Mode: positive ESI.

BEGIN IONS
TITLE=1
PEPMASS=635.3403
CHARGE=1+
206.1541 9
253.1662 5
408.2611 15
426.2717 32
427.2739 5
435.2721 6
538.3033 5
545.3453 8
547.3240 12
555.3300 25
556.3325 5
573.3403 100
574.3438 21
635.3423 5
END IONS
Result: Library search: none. No confident formula. Retention 293 s.

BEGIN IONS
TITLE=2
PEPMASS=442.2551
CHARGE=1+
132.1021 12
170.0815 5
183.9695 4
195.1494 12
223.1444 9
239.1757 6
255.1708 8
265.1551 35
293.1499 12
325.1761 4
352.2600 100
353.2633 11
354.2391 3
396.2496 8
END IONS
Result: Best ion formula, uncertain: C21H36N3O7+. Estimated probability 0.82. Retention 262 s.
Peaks: 132.1021 = C6H14NO2+; 170.0815 = C8H12NO3+; 195.1494 = C11H19N2O+; 223.1444 = C12H19N2O2+; 239.1757 = C13H23N2O2+; 255.1708 = C13H23N2O3+; 265.1551 = C14H21N2O3+; 293.1499 = C15H21N2O4+; 352.2600 = C19H34N3O3+; 396.2496 = C20H34N3O5+

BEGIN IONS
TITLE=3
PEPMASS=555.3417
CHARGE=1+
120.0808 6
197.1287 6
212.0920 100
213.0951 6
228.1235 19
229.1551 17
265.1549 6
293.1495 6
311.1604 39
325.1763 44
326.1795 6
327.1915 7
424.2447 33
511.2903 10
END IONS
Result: Best ion formula, uncertain: C27H47N4O8+. This scan alone may not settle the call. Estimated probability 0.59. Retention 264 s.
Peaks: 197.1287 = C10H17N2O2+; 212.0920 = C10H14NO4+; 228.1235 = C11H18NO4+; 229.1551 = C11H21N2O3+; 265.1549 = C14H21N2O3+; 293.1495 = C15H21N2O4+; 311.1604 = C15H23N2O5+; 325.1763 = C16H25N2O5+; 327.1915 = C16H27N2O5+; 424.2447 = C21H34N3O6+

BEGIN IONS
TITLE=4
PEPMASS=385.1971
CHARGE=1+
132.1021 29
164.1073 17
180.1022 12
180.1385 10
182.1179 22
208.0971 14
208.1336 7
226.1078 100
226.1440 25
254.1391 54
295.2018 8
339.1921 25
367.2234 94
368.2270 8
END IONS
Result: Likely formula C18H28N2O7 ([M+H]+, ion C18H29N2O7+). Likely class: Carboxylic acids and derivatives. Estimated probability 0.84. Retention 270 s.
Peaks: 132.1021 = C6H14NO2+; 164.1073 = C10H14NO+; 180.1022 = C10H14NO2+; 180.1385 = C11H18NO+; 182.1179 = C10H16NO2+; 208.0971 = C11H14NO3+; 208.1336 = C12H18NO2+; 226.1078 = C11H16NO4+; 226.1440 = C12H20NO3+; 254.1391 = C13H20NO4+; 295.2018 = C16H27N2O3+; 339.1921 = C17H27N2O5+

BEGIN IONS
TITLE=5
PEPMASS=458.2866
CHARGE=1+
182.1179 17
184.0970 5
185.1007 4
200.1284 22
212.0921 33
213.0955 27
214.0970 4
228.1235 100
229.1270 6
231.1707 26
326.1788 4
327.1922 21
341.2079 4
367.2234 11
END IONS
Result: Likely formula C22H39N3O7 ([M+H]+, ion C22H40N3O7+). Estimated probability 0.85. Retention 254 s.
Peaks: 182.1179 = C10H16NO2+; 184.0970 = C9H14NO3+; 200.1284 = C10H18NO3+; 212.0921 = C10H14NO4+; 228.1235 = C11H18NO4+; 231.1707 = C11H23N2O3+; 327.1922 = C16H27N2O5+; 341.2079 = C17H29N2O5+; 367.2234 = C19H31N2O5+

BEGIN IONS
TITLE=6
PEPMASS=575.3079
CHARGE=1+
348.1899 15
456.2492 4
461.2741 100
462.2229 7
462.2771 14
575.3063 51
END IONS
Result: Best ion formula, uncertain: C27H44N4NaO8+. Another ion of the same compound would help confirm this. Estimated probability 0.59. Retention 258 s.
Peaks: 348.1899 = C16H27N3NaO4+; 461.2741 = C22H38N4NaO5+; 575.3063 = C27H44N4NaO8+ (precursor)

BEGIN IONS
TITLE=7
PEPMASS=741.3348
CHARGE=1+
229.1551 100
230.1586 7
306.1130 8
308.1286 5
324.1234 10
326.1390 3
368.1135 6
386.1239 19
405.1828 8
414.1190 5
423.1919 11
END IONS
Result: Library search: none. Tentative formulas, best first: C37H49N4O12+ (score 0.11, explains 95%). Retention 253 s.

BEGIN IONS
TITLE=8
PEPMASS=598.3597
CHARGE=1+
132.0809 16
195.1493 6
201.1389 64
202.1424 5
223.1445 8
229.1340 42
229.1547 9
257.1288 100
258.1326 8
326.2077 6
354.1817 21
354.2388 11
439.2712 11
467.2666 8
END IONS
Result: Likely formula C32H47N5O6 ([M+H]+, ion C32H48N5O6+). Likely class: Carboxylic acids and derivatives. Estimated probability 0.78. Retention 254 s.
Peaks: 132.0809 = C9H10N+; 195.1493 = C11H19N2O+; 201.1389 = C13H17N2+; 223.1445 = C12H19N2O2+; 229.1340 = C14H17N2O+; 229.1547 = C11H21N2O3+; 257.1288 = C15H17N2O2+; 326.2077 = C16H28N3O4+; 354.1817 = C20H24N3O3+; 354.2388 = C18H32N3O4+; 439.2712 = C25H35N4O3+; 467.2666 = C26H35N4O4+

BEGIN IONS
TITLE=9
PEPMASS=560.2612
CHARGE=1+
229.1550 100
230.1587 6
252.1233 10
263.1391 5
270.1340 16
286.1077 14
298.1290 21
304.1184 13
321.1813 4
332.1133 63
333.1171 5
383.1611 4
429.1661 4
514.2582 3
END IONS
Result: Likely formula C28H37N3O9 ([M+H]+, ion C28H38N3O9+). Likely class: Carboxylic acids and derivatives. Estimated probability 0.90. Retention 265 s.
Peaks: 229.1550 = C11H21N2O3+; 252.1233 = C13H18NO4+; 263.1391 = C14H19N2O3+; 270.1340 = C13H20NO5+; 286.1077 = C16H16NO4+; 298.1290 = C14H20NO6+; 304.1184 = C16H18NO5+; 332.1133 = C17H18NO6+; 429.1661 = C22H25N2O7+

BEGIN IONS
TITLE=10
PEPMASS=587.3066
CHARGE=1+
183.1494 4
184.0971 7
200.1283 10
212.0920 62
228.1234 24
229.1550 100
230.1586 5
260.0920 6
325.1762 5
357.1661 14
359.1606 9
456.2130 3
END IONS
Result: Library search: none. Tentative formulas, best first: C30H43N4O8+ (score 0.12, explains 96%). Retention 274 s.

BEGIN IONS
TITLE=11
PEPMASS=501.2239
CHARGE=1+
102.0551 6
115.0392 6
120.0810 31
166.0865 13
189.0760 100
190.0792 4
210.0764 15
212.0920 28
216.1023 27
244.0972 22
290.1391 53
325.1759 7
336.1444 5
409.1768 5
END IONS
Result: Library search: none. Tentative formulas, best first: C26H33N2O8+ (score 0.37, explains 94%). By mass alone: 115.0392 C5H7O3+, 102.0551 C4H8NO2+. Retention 261 s.

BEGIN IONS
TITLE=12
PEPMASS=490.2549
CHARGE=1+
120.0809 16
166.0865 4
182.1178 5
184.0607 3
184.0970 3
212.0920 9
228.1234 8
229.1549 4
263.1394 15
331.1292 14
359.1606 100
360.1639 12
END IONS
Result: Likely formula C25H35N3O7 ([M+H]+, ion C25H36N3O7+). Estimated probability 0.87. Retention 266 s.
Peaks: 182.1178 = C10H16NO2+; 212.0920 = C10H14NO4+; 228.1234 = C11H18NO4+; 263.1394 = C14H19N2O3+; 331.1292 = C17H19N2O5+; 359.1606 = C19H23N2O5+

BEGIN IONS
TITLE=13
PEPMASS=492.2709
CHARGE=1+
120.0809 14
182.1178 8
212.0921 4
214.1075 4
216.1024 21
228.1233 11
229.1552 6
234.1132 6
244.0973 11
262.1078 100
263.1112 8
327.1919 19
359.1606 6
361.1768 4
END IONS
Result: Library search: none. Tentative formulas, best first: C25H38N3O7+ (score 0.46, explains 94%). Retention 270 s.

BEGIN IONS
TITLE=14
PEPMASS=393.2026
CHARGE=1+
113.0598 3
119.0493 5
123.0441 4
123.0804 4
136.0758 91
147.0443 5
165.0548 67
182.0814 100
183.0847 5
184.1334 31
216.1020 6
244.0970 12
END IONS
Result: Likely formula C20H28N2O6 ([M+H]+, ion C20H29N2O6+). Likely class: Carboxylic acids and derivatives. Estimated probability 0.89. Retention 294 s.
Peaks: 119.0493 = C8H7O+; 123.0441 = C7H7O2+; 136.0758 = C8H10NO+; 147.0443 = C9H7O2+; 165.0548 = C9H9O3+; 182.0814 = C9H12NO3+; 184.1334 = C10H18NO2+; 216.1020 = C13H14NO2+; 244.0970 = C14H14NO3+

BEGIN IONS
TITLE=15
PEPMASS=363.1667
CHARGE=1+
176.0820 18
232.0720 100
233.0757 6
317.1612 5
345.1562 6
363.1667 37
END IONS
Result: Best ion formula, uncertain: C17H23N4O5+. Estimated probability 0.69. Retention 251 s.
Peaks: 176.0820 = C9H10N3O+; 232.0720 = C11H10N3O3+; 317.1612 = C16H21N4O3+; 345.1562 = C17H21N4O4+; 363.1667 = C17H23N4O5+ (precursor)

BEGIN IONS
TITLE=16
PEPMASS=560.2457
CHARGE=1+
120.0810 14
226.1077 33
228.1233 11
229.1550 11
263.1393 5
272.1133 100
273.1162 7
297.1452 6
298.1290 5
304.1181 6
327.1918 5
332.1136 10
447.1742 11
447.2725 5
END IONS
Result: Best ion formula, uncertain: C24H38N3O12+. Another ion of the same compound would help confirm this. Estimated probability 0.67. Retention 251 s.
Peaks: 226.1077 = C11H16NO4+; 228.1233 = C11H18NO4+; 229.1550 = C11H21N2O3+; 263.1393 = C14H19N2O3+; 272.1133 = C12H18NO6+; 297.1452 = C14H21N2O5+; 298.1290 = C14H20NO6+; 304.1181 = C16H18NO5+; 327.1918 = C16H27N2O5+; 447.1742 = C19H29NO11+•

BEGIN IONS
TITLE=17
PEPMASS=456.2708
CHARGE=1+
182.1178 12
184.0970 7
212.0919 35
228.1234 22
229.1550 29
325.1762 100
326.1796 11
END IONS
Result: Likely formula C22H37N3O7 ([M+H]+, ion C22H38N3O7+). Likely class: Carboxylic acids and derivatives. Estimated probability 0.89. Retention 267 s.
Peaks: 182.1178 = C10H16NO2+; 184.0970 = C9H14NO3+; 212.0919 = C10H14NO4+; 228.1234 = C11H18NO4+; 229.1550 = C11H21N2O3+; 325.1762 = C16H25N2O5+

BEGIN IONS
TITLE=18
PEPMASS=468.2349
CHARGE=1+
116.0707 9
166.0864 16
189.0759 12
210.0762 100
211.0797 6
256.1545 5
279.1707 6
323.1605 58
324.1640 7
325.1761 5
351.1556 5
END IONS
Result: Best ion formula, uncertain: C22H34N3O8+. This scan alone may not settle the call. Estimated probability 0.77. Retention 243 s.
Peaks: 116.0707 = C5H10NO2+; 166.0864 = C9H12NO2+; 189.0759 = C8H13O5+; 210.0762 = C10H12NO4+; 256.1545 = C13H22NO4+; 279.1707 = C15H23N2O3+; 323.1605 = C16H23N2O5+; 325.1761 = C16H25N2O5+; 351.1556 = C17H23N2O6+

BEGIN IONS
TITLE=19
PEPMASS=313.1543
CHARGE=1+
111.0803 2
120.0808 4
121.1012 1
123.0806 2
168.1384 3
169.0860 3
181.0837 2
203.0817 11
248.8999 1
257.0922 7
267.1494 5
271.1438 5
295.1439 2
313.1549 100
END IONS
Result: Likely formula C18H20N2O3 ([M+H]+, ion C18H21N2O3+). Estimated probability 0.81. Retention 269 s.
Peaks: 111.0803 = C7H11O+; 121.1012 = C9H13+; 123.0806 = C8H11O+; 169.0860 = C9H13O3+; 203.0817 = C11H11N2O2+; 257.0922 = C14H13N2O3+; 267.1494 = C17H19N2O+; 271.1438 = C16H19N2O2+; 295.1439 = C18H19N2O2+; 313.1549 = C18H21N2O3+ (precursor)

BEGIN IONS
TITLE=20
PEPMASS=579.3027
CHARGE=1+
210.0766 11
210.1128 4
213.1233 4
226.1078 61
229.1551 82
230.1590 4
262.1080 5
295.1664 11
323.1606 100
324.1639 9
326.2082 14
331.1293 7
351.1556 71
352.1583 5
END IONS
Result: Likely formula C28H42N4O9 ([M+H]+, ion C28H43N4O9+). Estimated probability 0.77. Retention 271 s.
Peaks: 210.0766 = C10H12NO4+; 213.1233 = C10H17N2O3+; 226.1078 = C11H16NO4+; 229.1551 = C11H21N2O3+; 262.1080 = C14H16NO4+; 295.1664 = C15H23N2O4+; 323.1606 = C16H23N2O5+; 326.2082 = C16H28N3O4+; 331.1293 = C17H19N2O5+; 351.1556 = C17H23N2O6+

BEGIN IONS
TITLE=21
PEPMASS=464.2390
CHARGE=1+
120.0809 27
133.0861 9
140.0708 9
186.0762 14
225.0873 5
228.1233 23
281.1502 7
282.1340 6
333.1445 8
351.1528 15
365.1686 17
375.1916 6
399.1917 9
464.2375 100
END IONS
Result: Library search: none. No confident formula. By mass alone: 140.0708 C7H10NO2+, 133.0861 C6H13O3+. Retention 243 s.

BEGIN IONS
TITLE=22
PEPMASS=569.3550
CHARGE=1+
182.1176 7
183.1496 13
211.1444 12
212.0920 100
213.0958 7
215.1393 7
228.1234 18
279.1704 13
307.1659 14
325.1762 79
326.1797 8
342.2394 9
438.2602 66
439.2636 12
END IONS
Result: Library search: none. Tentative formulas, best first: C28H49N4O8+ (score 0.29, explains 90%). Retention 278 s.

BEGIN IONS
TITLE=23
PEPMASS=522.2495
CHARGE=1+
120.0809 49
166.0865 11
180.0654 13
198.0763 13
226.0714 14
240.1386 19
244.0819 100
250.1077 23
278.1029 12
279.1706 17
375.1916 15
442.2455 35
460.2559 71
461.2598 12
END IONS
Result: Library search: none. No confident formula. Retention 243 s.

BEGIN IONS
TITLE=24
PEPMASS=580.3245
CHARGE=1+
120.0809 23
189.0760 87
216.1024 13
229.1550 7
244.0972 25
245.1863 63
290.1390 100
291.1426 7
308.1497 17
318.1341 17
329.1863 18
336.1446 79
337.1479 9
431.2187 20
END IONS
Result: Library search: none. Tentative formulas, best first: C29H46N3O9+ (score 0.09, explains 100%). Retention 289 s.

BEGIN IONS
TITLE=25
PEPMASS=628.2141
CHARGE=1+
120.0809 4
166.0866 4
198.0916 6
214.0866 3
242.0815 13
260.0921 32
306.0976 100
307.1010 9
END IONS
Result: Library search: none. Tentative formulas, best first: C30H34N3O12+ (score 0.13, explains 95%). Retention 260 s.

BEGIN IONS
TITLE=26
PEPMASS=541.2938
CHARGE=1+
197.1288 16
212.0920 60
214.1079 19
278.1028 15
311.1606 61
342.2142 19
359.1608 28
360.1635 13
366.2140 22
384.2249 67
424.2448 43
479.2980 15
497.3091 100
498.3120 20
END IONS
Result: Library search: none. No confident formula. Retention 255 s.

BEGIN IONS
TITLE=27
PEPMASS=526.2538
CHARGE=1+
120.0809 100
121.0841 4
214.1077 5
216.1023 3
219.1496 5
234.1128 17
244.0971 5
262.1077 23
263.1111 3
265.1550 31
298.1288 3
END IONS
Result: Likely formula C28H35N3O7 ([M+H]+, ion C28H36N3O7+). Likely class: Carboxylic acids and derivatives. Estimated probability 0.79. Retention 289 s.
Ranked candidates for C28H35N3O7 [M+H]+: CC(C)C(NC(=O)C(Cc1ccccc1)NC(=O)C(Cc1ccccc1)NC(=O)CCCC(=O)O)C(=O)O (in silico), p=0.10; not listed, p=0.90
Peaks: 214.1077 = C10H16NO4+; 219.1496 = C13H19N2O+; 234.1128 = C13H16NO3+; 244.0971 = C14H14NO3+; 262.1077 = C14H16NO4+; 265.1550 = C14H21N2O3+

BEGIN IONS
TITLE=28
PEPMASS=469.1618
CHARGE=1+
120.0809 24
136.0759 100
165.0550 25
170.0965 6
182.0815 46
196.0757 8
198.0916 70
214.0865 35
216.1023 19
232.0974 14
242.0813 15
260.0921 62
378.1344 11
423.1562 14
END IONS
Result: Best ion formula, uncertain: C24H25N2O8+. Estimated probability 0.65. Retention 262 s.
Peaks: 136.0759 = C8H10NO+; 165.0550 = C9H9O3+; 170.0965 = C12H12N+; 182.0815 = C9H12NO3+; 196.0757 = C13H10NO+; 198.0916 = C13H12NO+; 214.0865 = C13H12NO2+; 216.1023 = C13H14NO2+; 232.0974 = C13H14NO3+; 242.0813 = C14H12NO3+; 260.0921 = C14H14NO4+; 378.1344 = C22H20NO5+; 423.1562 = C23H23N2O6+

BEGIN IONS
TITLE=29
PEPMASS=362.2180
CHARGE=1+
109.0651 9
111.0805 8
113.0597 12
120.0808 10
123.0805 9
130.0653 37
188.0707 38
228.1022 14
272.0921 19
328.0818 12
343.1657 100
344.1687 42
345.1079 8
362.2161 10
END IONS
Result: Best ion formula, uncertain: C17H32NO7+. This scan alone may not settle the call. Much of the strong signal is not assigned to this ion. Retention 264 s.

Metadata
Source: Methylibium sp. YR605
Mass spectrometer: Q Exactive
Strain: Methylibium sp. YR605
Method: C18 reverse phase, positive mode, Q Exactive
Medium: R2A
Material: culture supernatant
Extract: methanol-water (1:1)
Dataset: Populus trees 153 microbial isolates
Accession: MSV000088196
